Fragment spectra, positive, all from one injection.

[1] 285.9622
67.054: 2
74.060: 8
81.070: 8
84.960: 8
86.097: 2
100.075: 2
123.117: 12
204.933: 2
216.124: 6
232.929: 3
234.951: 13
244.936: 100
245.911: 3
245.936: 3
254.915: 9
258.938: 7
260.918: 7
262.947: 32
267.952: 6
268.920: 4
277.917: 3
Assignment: Likely inorganic or metal-containing ion. (p = 0.80). Retention time: 4.0 min.

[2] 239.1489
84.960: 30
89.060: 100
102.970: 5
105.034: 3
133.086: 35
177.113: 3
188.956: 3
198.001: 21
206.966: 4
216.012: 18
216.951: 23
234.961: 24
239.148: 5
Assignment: [M+H]+ of C10H22O6, probably pentaethylene glycol, OCCOCCOCCOCCOCCO. Likely class: Organooxygen compounds. (p = 0.87). Retention time: 4.1 min.
Candidates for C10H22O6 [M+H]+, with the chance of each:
- pentaethylene glycol, OCCOCCOCCOCCOCCO (0.87)
- not listed (0.13)
Peak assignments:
- 89.060 = C4H9O2+ (*CCOCCO)
- 133.086 = C6H13O3+ (*CCOCCOCCO)
- 239.148 = C10H23O6+ (precursor)

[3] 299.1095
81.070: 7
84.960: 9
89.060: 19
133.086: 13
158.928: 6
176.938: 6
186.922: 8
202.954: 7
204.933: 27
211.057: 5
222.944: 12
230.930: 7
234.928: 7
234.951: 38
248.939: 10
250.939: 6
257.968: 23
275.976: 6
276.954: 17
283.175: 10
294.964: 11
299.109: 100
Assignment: Ion formula probably C12H20NaO7+. Another ion of the same compound would help confirm this. Retention time: 3.9 min.

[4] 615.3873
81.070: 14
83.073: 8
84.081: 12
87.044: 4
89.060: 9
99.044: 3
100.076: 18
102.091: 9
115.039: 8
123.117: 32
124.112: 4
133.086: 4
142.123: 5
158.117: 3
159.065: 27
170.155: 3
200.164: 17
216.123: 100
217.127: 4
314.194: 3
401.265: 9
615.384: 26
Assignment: By mass alone: 123.117 C9H15+, 115.039 C5H7O3+, 102.091 C5H12NO+, 100.076 C5H10NO+, 89.060 C4H9O2+, 84.081 C5H10N+, 81.070 C6H9+. Ranked ion formulas (unconfirmed): C31H55N2O10+ 0.11. Retention time: 3.9 min.

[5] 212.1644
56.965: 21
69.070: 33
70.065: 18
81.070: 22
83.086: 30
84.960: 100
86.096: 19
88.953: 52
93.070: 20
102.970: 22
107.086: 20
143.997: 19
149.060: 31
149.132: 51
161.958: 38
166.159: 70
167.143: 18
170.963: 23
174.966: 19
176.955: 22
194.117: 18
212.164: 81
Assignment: Ion formula probably C12H22NO2+. Retention time: 4.0 min.

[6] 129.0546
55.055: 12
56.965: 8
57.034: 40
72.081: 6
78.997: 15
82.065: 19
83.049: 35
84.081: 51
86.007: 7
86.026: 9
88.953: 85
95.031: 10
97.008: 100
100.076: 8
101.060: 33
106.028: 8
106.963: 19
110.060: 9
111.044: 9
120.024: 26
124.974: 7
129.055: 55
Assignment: Losses from the precursor: CO to 101.060, CH2O2 to 83.049, C2H2O3 to 55.055. By mass alone: 111.044 C6H7O2+, 101.060 C5H9O2+, 83.049 C5H7O+, 57.034 C3H5O+, 55.055 C4H7+. Retention time: 4.2 min.

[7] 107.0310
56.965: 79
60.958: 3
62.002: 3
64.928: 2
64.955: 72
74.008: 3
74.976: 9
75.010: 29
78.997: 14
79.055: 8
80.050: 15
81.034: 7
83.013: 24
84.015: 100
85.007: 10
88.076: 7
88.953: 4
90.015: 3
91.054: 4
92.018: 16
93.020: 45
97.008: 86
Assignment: No annotation. Retention time: 4.1 min.

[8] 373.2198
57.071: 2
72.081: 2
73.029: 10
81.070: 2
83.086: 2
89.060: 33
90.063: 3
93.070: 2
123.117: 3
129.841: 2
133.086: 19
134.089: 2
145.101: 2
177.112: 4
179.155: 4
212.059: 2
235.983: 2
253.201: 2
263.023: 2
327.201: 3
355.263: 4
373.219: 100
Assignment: By mass alone: 145.101 C11H13+, 133.086 C6H13O3+, 123.117 C9H15+, 93.070 C7H9+, 89.060 C4H9O2+, 83.086 C6H11+, 81.070 C6H9+, 73.029 C3H5O2+, 72.081 C4H10N+, 57.071 C4H9+. Retention time: 4.0 min.

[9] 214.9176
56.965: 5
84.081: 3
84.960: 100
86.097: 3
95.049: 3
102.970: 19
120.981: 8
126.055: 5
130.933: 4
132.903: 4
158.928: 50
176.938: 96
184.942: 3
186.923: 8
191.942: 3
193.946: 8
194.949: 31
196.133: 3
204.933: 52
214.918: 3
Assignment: Likely inorganic or metal-containing ion. (p = 0.80). Retention time: 4.1 min.

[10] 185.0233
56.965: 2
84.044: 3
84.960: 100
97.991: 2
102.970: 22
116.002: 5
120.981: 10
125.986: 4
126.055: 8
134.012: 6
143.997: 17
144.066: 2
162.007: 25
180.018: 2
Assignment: Likely calcium adduct ion: CaC5H9N2O3+. (p = 0.93). Retention time: 4.0 min.

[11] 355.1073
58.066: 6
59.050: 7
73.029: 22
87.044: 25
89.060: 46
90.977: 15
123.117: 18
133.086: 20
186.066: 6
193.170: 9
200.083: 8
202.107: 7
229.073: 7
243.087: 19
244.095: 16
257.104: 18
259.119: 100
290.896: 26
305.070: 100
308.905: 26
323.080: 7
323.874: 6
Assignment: Ion formula probably C14H19N4O5S+. (p = 0.69). Retention time: 4.1 min.
Peak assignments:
- 58.066 = C3H8N+
- 59.050 = C3H7O+
- 73.029 = C3H5O2+
- 87.044 = C4H7O2+
- 89.060 = C4H9O2+
- 123.117 = C9H15+
- 133.086 = C6H13O3+
- 186.066 = C10H8N3O+
- 200.083 = C11H10N3O+
- 202.107 = C9H16NO4+
- 229.073 = C11H9N4O2+
- 243.087 = C12H11N4O2+
- 244.095 = C12H12N4O2+•
- 257.104 = C13H13N4O2+ (CH6O3S lost)
- 259.119 = C13H15N4O2+ (CH4O3S lost)
- 305.070 = C13H13N4O3S+ (CH6O2 lost)
- 323.080 = C13H15N4O4S+ (CH4O lost)

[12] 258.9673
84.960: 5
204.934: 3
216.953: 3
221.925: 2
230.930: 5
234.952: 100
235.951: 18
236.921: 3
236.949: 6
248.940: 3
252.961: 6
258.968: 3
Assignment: Likely inorganic or metal-containing ion. (p = 0.80). Retention time: 4.1 min.

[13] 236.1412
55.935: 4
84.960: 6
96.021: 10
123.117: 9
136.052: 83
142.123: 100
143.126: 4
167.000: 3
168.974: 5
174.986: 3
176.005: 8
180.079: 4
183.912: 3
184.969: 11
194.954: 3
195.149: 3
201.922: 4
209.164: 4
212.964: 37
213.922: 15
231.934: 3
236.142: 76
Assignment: Ion formula probably C11H23ClNO2+. A better scan would help confirm this. (p = 0.71). Retention time: 3.9 min.
Candidates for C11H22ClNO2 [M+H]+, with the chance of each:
- CC1(C)CC(O)CC(C)(C)N1OCCCl (in silico) (0.12)
- not listed (0.88)
Peak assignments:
- 96.021 = C2H7ClNO+
- 123.117 = C9H15+
- 136.052 = C5H11ClNO+
- 142.123 = C8H16NO+ (C3H7ClO lost)
- 180.079 = C7H15ClNO2+ (C4H8 lost)
- 236.142 = C11H23ClNO2+ (precursor)

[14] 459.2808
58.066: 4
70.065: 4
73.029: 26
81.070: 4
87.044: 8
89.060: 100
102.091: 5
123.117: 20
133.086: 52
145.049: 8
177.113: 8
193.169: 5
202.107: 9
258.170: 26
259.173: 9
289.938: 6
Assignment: [M+H]+ of C20H42O11, probably decaethylene glycol, OCCOCCOCCOCCOCCOCCOCCOCCOCCOCCO. Likely class: Organooxygen compounds. (p = 0.87). Retention time: 3.9 min.
Candidates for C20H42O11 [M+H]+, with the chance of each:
- decaethylene glycol, OCCOCCOCCOCCOCCOCCOCCOCCOCCOCCO (0.87)
- not listed (0.13)
Peak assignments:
- 73.029 = C3H5O2+
- 81.070 = C6H9+
- 87.044 = C4H7O2+
- 89.060 = C4H9O2+ (*CCOCCO)
- 123.117 = C9H15+
- 133.086 = C6H13O3+ (*CCOCCOCCO)
- 145.049 = C6H9O4+
- 177.113 = C8H17O4+ (*CCOCCOCCOCCO)

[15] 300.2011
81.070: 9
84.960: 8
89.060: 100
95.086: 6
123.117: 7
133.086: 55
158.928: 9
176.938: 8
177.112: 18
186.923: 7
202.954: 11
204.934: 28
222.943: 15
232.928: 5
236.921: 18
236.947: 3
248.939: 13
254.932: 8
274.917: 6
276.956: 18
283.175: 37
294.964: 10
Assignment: [M+NH4]+ of C12H26O7, probably Hexaethylene glycol, OCCOCCOCCOCCOCCOCCO. (p = 0.81). Retention time: 4.1 min.
Candidates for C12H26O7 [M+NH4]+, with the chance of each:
- Hexaethylene glycol, OCCOCCOCCOCCOCCOCCO (0.81)
- not listed (0.19)
Peak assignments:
- 81.070 = C6H9+
- 89.060 = C4H9O2+ (*CCOCCO)
- 95.086 = C7H11+
- 123.117 = C9H15+
- 133.086 = C6H13O3+ (*CCOCCOCCO)
- 283.175 = C12H27O7+ (NH3 lost)

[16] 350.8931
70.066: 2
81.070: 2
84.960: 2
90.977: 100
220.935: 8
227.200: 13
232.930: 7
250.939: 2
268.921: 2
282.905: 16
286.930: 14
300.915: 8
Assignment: Likely inorganic or metal-containing ion. (p = 0.80). Retention time: 4.1 min.

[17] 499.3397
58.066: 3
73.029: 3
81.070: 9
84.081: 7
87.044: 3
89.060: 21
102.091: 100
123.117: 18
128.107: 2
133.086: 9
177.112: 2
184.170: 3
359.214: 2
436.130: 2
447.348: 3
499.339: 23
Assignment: By mass alone: 133.086 C6H13O3+, 123.117 C9H15+, 102.091 C5H12NO+, 89.060 C4H9O2+, 84.081 C5H10N+, 81.070 C6H9+. Retention time: 4.0 min.

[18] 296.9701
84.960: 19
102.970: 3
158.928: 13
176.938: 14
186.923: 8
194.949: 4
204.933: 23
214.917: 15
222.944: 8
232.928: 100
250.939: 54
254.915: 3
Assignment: Likely inorganic or metal-containing ion. (p = 0.80). Retention time: 3.9 min.

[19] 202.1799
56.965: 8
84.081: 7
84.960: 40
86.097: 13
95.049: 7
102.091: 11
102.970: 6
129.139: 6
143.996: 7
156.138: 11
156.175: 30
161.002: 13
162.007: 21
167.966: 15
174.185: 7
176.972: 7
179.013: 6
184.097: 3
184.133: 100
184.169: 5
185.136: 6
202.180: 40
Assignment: Likely formula C11H23NO2 ([M+H]+, ion C11H24NO2+). Much of the strong signal is not assigned to this ion. Retention time: 4.0 min.

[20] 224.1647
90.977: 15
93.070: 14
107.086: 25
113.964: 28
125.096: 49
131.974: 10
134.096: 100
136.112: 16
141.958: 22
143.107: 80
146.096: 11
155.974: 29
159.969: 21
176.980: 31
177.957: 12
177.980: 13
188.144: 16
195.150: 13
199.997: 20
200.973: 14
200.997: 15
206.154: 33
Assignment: Ion formula C13H22NO2+; adduct and structure open. A better scan would help confirm this. (p = 0.96). Retention time: 4.1 min.
Peak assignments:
- 93.070 = C7H9+
- 107.086 = C8H11+
- 125.096 = C8H13O+ (C5H9NO lost)
- 134.096 = C9H12N+ (C4H10O2 lost)
- 136.112 = C9H14N+ (C4H8O2 lost)
- 143.107 = C8H15O2+ (C5H7N lost)
- 146.096 = C10H12N+ (C3H10O2 lost)
- 188.144 = C13H18N+ (2 H2O lost)
- 206.154 = C13H20NO+ (H2O lost)

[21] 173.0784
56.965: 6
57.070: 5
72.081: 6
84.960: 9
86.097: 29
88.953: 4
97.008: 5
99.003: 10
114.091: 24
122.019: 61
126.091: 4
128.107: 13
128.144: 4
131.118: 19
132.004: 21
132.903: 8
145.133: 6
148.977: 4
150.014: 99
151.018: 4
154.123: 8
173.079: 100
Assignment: Unassigned. Retention time: 4.0 min.

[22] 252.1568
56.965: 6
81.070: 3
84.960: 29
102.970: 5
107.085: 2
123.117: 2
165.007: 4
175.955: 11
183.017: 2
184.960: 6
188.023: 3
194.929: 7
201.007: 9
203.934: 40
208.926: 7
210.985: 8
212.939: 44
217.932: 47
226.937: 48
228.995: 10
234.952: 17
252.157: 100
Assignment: Ion formula probably C12H23NNaO3+. Another ion of the same compound would help confirm this. Much of the strong signal is not assigned to this ion. Retention time: 4.0 min.

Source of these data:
Acquired on: Q Exactive
Study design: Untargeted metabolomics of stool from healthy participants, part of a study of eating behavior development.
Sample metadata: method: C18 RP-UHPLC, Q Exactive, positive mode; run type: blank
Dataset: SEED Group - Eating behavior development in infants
Tags: Metabolomics
MassIVE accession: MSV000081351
